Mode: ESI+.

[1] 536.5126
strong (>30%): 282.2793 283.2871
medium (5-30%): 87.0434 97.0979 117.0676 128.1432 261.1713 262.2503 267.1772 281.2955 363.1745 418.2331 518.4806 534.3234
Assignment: Low-mass fragments fit 128.1432 C8H18N+, 87.0434 C4H7O2+. It comes off at 573 s.

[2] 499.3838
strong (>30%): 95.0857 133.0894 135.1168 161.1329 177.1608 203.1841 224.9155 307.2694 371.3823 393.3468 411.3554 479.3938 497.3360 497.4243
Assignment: Low-mass fragments fit 161.1329 C12H17+, 135.1168 C10H15+, 95.0857 C7H11+. It comes off at 437 s.

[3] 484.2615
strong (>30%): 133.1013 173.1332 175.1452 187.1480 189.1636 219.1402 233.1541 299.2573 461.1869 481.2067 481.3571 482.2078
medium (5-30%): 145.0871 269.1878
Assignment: Low-mass fragments fit 173.1332 C13H17+, 133.1013 C10H13+. It comes off at 321 s.

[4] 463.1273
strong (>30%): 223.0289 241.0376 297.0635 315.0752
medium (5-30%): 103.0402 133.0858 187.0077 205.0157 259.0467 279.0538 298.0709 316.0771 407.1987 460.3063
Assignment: Ranked ion formulas (unconfirmed): C21H24N2O8P+ (score 0.12, explains 83%); C20H23N4O7S+ (score 0.09, explains 87%). It comes off at 161 s.

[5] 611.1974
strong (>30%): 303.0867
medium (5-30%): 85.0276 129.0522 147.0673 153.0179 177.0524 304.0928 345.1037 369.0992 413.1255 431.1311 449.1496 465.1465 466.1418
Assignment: [M+H]+ of C28H34O15; probably Neohesperidin, COc1ccc(C2CC(=O)c3c(O)cc(OC4OC(CO)C(O)C(O)C4OC4OC(C)C(O)C(O)C4O)cc3O2)cc1O or a near isomer. Likely class: Flavonoids. This scan alone may not settle the call. It comes off at 191 s.
Fragment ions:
- m/z 85.0276 C4H5O2+
- m/z 153.0179 C7H5O4+
- m/z 303.0867 C16H15O6+
- m/z 345.1037 C11H21O12+
- m/z 413.1255 C15H25O13+
- m/z 431.1311 C22H23O9+
Chance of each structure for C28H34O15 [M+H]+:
- Hesperidin, COc1ccc(C2CC(=O)c3c(O)cc(OC4OC(COC5OC(C)C(O)C(O)C5O)C(O)C(O)C4O)cc3O2)cc1O 30%
- Neohesperidin, COc1ccc(C2CC(=O)c3c(O)cc(OC4OC(CO)C(O)C(O)C4OC4OC(C)C(O)C(O)C4O)cc3O2)cc1O 12%
- not listed 58%

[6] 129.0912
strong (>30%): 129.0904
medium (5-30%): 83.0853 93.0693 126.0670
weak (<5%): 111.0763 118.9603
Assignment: Ion C7H13O2+, likely [M+H]+ of C7H12O2; structure open. It comes off at 208 s.
Fragment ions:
- m/z 83.0853 C6H11+ (CH2O2 lost)
- m/z 93.0693 C7H9+ (2 H2O lost)
- m/z 129.0904 C7H13O2+ (precursor)
Chance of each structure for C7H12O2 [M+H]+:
- 2,5-dimethyl-6-oxabicyclo[3.1.0]hexan-2-ol, CC1(O)CCC2(C)OC12 8%
- 8-oxabicyclo[5.1.0]octan-4-ol, OC1CCC2OC2CC1 5%
- 2,4-dimethyloxolane-2-carbaldehyde, CC1COC(C)(C=O)C1 5%
- not listed 82%

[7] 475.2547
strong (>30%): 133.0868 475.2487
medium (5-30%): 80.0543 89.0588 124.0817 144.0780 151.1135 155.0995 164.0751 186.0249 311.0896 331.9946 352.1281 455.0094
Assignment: Low-mass fragments fit 89.0588 C4H9O2+. It comes off at 227 s.

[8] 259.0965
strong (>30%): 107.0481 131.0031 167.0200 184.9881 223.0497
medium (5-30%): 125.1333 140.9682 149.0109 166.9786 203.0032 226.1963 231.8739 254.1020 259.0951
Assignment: Ion formula probably C15H15O4+. Much of the strong signal is not assigned to this ion. It comes off at 248 s.

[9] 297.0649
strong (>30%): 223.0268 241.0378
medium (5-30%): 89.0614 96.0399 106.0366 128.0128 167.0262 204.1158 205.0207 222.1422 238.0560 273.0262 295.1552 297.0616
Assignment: Ranked ion formulas (unconfirmed): C11H13N4O4S+ (score 0.12, explains 45%). It comes off at 163 s.

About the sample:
Source: Homo sapiens
MS platform: maXis impact HD
Study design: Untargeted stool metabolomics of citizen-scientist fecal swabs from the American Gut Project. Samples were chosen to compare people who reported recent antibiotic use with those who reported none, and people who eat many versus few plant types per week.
Extract: 90% ethanol-water
Method: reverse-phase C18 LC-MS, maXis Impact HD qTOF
Material: stool (fecal swab)
Study: American Gut Phase 1 - Metabolomics
